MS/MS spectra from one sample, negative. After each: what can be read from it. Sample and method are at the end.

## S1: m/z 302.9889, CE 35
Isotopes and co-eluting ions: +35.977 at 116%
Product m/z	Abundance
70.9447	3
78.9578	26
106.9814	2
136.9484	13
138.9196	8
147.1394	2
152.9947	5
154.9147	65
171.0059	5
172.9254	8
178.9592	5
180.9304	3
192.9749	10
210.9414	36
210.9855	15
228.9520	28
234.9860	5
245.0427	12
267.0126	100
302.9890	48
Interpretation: Reads as inorganic or metal-containing ion. Elutes at 10.7 min.

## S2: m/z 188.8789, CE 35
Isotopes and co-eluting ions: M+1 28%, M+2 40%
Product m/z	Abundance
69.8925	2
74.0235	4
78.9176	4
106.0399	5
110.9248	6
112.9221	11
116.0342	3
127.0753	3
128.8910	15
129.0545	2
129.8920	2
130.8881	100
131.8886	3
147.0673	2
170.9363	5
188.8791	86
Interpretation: Reads as inorganic or metal-containing ion. Elutes at 10.7 min.

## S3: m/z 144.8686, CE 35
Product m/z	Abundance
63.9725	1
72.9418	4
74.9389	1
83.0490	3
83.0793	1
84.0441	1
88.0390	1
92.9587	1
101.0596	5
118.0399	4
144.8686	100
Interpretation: No annotation. Elutes at 10.7 min.

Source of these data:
Instrument: Q Exactive
Method: HILIC negative mode DDA
Treatment: 13C7,15N-labelled homarine
Material: marine particulate matter on filter
Latitude and longitude as deposited: 48.15 N, 123.01 W
Time: 48 hours
Setting: Puget Sound seawater, 8 m depth, summer
Dose: 90 nM
Title: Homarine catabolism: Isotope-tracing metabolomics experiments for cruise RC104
